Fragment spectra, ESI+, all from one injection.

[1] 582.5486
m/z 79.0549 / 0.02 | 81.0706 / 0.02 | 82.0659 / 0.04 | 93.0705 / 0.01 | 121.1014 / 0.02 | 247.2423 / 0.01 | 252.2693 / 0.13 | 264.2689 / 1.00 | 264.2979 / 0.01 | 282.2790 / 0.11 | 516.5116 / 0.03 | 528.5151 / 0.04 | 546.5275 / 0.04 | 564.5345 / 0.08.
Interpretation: Ranked ion formulas (unconfirmed): C36H72NO4+ (93% of fragment height). Top candidate: [M+H]+ of C36H71NO4. If C36H72NO4+: fragment formulas: 564.5345 C36H70NO3+, 528.5151 C36H66NO+, 282.2790 C18H36NO+, 264.2689 C18H34N+, 252.2693 C17H34N+, 82.0659 C5H8N+. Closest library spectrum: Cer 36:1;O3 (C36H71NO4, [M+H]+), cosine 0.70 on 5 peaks; too weak to name it. Elutes at 697 s.

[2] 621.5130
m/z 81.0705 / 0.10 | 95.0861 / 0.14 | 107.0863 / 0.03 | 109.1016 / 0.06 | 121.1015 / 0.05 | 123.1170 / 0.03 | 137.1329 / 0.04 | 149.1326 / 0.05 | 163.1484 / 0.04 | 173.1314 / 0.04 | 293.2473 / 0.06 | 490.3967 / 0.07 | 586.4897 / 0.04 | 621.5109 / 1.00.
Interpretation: By mass alone: 163.1484 C12H19+, 149.1326 C11H17+, 137.1329 C10H17+, 123.1170 C9H15+, 121.1015 C9H13+, 109.1016 C8H13+, 107.0863 C8H11+, 95.0861 C7H11+, 81.0705 C6H9+. Elutes at 706 s.

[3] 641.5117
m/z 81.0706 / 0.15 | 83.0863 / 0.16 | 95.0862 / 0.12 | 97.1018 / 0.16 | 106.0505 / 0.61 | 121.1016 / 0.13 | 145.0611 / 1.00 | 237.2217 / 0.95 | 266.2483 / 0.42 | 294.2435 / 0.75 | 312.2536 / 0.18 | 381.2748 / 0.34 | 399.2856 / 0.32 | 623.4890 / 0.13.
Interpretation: C36H69N2O7+; most likely C36H68N2O7 as [M+H]+. No structure assigned. Class: Carboxylic acids and derivatives. Estimated probability 0.98. Elutes at 711 s.
Assigned peaks: 81.0706: C6H9+; 83.0863: C6H11+; 95.0862: C7H11+; 97.1018: C7H13+; 106.0505: C3H8NO3+; 121.1016: C9H13+; 145.0611: C5H9N2O3+; 237.2217: C16H29O+; 266.2483: C17H32NO+; 294.2435: C18H32NO2+; 312.2536: C18H34NO3+; 381.2748: C21H37N2O4+; 399.2856: C21H39N2O5+
Structure candidates for C36H68N2O7 [M+H]+, most likely first: CC(C)CCCCCCCCCCCC(=O)OC(CCCCCCCCCCC(C)C)CC(=O)NCC(=O)NC(CO)C(=O)O (10%); Topostin D (D640), CCCCCCCCCCCCCC(CC(=O)NCC(=O)NC(CO)C(=O)O)OC(=O)CCCCCCCCCCCC(C)C (8%); other (82%)

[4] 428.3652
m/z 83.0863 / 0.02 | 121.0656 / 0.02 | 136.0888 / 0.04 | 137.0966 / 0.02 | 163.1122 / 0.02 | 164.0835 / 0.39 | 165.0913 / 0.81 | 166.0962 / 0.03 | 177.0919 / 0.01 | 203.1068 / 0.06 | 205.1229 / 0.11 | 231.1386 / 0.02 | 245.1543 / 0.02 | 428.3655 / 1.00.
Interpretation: Ranked ion formulas (unconfirmed): C25H51NO2P+ (94% of fragment height). Elutes at 718 s.

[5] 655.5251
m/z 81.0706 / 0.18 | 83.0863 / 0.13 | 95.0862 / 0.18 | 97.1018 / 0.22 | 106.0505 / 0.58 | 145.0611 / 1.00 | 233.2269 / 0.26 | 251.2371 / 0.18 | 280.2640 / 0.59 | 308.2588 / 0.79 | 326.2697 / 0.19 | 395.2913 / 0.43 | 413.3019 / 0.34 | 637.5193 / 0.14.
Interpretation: C37H71N2O7+; most likely C37H70N2O7 as [M+H]+. No structure assigned. Estimated probability 0.98. Elutes at 723 s.
Assigned peaks: 81.0706: C6H9+; 83.0863: C6H11+; 95.0862: C7H11+; 97.1018: C7H13+; 106.0505: C3H8NO3+; 145.0611: C5H9N2O3+; 233.2269: C17H29+; 251.2371: C17H31O+; 280.2640: C18H34NO+; 308.2588: C19H34NO2+; 326.2697: C19H36NO3+; 395.2913: C22H39N2O4+; 413.3019: C22H41N2O5+; 637.5193: C37H69N2O6+ loss of H2O
Structure candidates for C37H70N2O7 [M+H]+, most likely first: CC(C)CCCCCCCCCCCC(=O)OC(CCCCCCCCCCCC(C)C)CC(=O)NCC(=O)NC(CO)C(=O)O (30%); NAGlySer 15:0/17:0, CCCCCCCCCCCCCCC(=O)OC(CCCCCCCC)CCCCCCCC(=O)NCC(=O)NC(CO)C(=O)O (3%); other (67%)

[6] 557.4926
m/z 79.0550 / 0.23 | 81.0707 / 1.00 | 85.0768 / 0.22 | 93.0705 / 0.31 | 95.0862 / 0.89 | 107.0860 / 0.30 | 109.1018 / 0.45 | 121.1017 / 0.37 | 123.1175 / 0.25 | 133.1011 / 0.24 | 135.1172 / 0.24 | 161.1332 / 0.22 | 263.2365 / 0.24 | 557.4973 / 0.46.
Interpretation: Ion formula probably C37H65O3+. Estimated probability 0.69. Elutes at 731 s.
Assigned peaks: 79.0550: C6H7+; 81.0707: C6H9+; 93.0705: C7H9+; 95.0862: C7H11+; 107.0860: C8H11+; 109.1018: C8H13+; 121.1017: C9H13+; 123.1175: C9H15+; 133.1011: C10H13+; 135.1172: C10H15+; 161.1332: C12H17+; 557.4973: C37H65O3+ precursor

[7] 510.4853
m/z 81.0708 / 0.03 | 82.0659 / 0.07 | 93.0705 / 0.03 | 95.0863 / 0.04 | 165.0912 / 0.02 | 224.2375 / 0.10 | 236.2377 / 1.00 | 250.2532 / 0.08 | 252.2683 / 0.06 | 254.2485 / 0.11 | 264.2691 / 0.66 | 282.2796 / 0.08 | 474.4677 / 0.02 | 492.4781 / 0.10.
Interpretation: Tentatively the lipid Cer 32:1;O2 (C32H63NO3, [M+H]+). Estimated probability 0.59. Elutes at 732 s.
Assigned peaks: 82.0659: C5H8N+; 224.2375: C15H30N+; 236.2377: C16H30N+; 250.2532: C17H32N+; 252.2683: C17H34N+; 254.2485: C16H32NO+; 264.2691: C18H34N+; 282.2796: C18H36NO+; 492.4781: C32H62NO2+ loss of H2O

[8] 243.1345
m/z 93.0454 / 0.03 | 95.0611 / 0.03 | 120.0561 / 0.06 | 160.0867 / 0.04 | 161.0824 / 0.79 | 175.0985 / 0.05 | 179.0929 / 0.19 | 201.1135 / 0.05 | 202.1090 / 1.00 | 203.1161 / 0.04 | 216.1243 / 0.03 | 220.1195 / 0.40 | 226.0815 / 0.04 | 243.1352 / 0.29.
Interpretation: Ion formula probably C12H15N6+. Another ion of the same compound would help confirm this. Estimated probability 0.81. Elutes at 738 s.
Assigned peaks: 120.0561: C6H6N3+; 160.0867: C9H10N3+ loss of C3H5N3; 161.0824: C8H9N4+ loss of C4H6N2; 175.0985: C9H11N4+ loss of C3H4N2; 201.1135: C11H13N4+ loss of CH2N2; 202.1090: C10H12N5+ loss of C2H3N; 243.1352: C12H15N6+ precursor

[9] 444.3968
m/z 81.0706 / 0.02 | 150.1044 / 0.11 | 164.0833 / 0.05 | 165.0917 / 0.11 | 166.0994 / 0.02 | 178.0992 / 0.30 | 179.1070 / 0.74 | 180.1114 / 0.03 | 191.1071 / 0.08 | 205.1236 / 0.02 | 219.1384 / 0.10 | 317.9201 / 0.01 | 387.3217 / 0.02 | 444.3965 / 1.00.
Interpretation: Ranked ion formulas (unconfirmed): C26H55NO2P+ (87% of fragment height). Elutes at 748 s.

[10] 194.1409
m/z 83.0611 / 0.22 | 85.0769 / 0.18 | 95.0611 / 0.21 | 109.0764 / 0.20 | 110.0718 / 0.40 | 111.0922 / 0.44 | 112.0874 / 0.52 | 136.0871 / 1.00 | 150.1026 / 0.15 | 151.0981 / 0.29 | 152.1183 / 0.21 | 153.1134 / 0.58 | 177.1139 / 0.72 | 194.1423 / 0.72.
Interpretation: Neutral losses: NH3 to 177.1139. Ranked ion formulas (unconfirmed): C9H16N5+ (100% of fragment height). If C9H16N5+: assigned ions: 153.1134 C7H13N4+, 152.1183 C8H14N3+, 151.0981 C7H11N4+, 150.1026 C8H12N3+, 136.0871 C7H10N3+, 112.0874 C5H10N3+, 111.0922 C6H11N2+, 110.0718 C5H8N3+, 109.0764 C6H9N2+, 95.0611 C5H7N2+, 85.0769 C4H9N2+, 83.0611 C4H7N2+. Elutes at 748 s.

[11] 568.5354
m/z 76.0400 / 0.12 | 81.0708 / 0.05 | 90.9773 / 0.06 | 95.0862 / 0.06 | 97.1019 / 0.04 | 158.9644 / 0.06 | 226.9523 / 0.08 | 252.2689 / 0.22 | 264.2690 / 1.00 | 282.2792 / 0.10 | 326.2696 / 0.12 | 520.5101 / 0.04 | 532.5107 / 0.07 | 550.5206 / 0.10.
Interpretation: By mass alone: 95.0862 C7H11+, 81.0708 C6H9+, 76.0400 C2H6NO2+. Elutes at 751 s.

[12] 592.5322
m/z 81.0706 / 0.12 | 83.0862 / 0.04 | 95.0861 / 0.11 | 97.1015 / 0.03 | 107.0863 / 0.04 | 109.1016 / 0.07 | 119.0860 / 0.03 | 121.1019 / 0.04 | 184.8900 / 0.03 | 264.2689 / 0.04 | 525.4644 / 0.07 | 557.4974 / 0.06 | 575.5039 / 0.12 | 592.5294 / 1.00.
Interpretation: Neutral losses: H2O + NH3 to 557.4974. Ranked ion formulas (unconfirmed): C37H70NO4+ (76% of fragment height). Top candidate: [M+NH4]+ of C37H66O4. If C37H70NO4+: main product ions: 575.5039 C37H67O4+, 264.2689 C18H34N+, 121.1019 C9H13+, 119.0860 C9H11+, 109.1016 C8H13+, 107.0863 C8H11+, 97.1015 C7H13+, 95.0861 C7H11+, 83.0862 C6H11+, 81.0706 C6H9+. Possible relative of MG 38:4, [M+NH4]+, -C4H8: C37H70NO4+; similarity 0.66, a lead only. Elutes at 765 s.

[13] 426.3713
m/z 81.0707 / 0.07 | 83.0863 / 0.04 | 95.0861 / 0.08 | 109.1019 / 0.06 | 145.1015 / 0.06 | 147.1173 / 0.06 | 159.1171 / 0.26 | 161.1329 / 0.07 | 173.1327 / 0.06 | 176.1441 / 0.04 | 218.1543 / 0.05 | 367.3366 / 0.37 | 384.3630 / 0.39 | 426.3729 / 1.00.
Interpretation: Ion formula probably C29H48NO+. Class: Steroids and steroid derivatives. Estimated probability 0.76. Elutes at 771 s.
Assigned peaks: 81.0707: C6H9+; 83.0863: C6H11+; 95.0861: C7H11+; 109.1019: C8H13+; 145.1015: C11H13+; 147.1173: C11H15+; 159.1171: C12H15+; 161.1329: C12H17+; 173.1327: C13H17+; 176.1441: C12H18N+; 218.1543: C14H20NO+; 367.3366: C27H43+ loss of C2H5NO; 384.3630: C27H46N+ loss of C2H2O; 426.3729: C29H48NO+ precursor
Structure candidates, most likely first: CC(=O)NC1CCC2(C)C(=CC=C3C2CCC2(C)C3CCC2C(C)CCCC(C)C)C1 as [M+H]+ (7%); CC(=O)NC1CC2C3CCC(C(C)CCCC(C)C)C3(C)CCC2C2(C)CCC(O)CC12O as [M+H-2H2O]+ (4%); other (89%)

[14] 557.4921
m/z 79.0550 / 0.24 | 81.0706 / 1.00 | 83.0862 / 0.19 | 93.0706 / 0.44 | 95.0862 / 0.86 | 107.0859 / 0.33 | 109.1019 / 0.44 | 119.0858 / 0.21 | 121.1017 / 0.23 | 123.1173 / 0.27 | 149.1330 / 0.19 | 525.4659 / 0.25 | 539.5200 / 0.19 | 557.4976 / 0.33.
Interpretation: Ion formula probably C37H65O3+. Estimated probability 0.69. Elutes at 778 s.
Assigned peaks: 79.0550: C6H7+; 81.0706: C6H9+; 83.0862: C6H11+; 93.0706: C7H9+; 95.0862: C7H11+; 107.0859: C8H11+; 109.1019: C8H13+; 119.0858: C9H11+; 121.1017: C9H13+; 123.1173: C9H15+; 149.1330: C11H17+; 525.4659: C36H61O2+ loss of CH4O; 557.4976: C37H65O3+ precursor

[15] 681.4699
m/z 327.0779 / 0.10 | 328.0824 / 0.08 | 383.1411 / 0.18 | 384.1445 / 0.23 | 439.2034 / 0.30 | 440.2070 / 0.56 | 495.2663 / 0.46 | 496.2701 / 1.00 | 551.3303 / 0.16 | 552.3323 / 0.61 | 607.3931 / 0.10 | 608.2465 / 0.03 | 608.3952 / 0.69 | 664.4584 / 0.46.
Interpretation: Ranked ion formulas (unconfirmed): C37H65N2O9+ (50% of fragment height). Elutes at 790 s.

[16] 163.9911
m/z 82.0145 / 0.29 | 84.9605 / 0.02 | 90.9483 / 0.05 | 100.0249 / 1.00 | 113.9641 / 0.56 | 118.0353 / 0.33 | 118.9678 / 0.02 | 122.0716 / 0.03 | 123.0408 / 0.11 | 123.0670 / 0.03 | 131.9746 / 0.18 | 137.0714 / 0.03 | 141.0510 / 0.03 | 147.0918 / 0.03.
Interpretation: Reads as iron adduct ion (FeC5H6N3+). Estimated probability 0.90. Elutes at 831 s.

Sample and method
Sample origin: Mus musculus
Acquired on: Q Exactive
Run details: method: C18 reverse phase, positive ESI, Q Exactive; health: healthy; material: feces; time: day 96; treatment: normal chow diet (control); extract: methanol-water (4:1)
Study: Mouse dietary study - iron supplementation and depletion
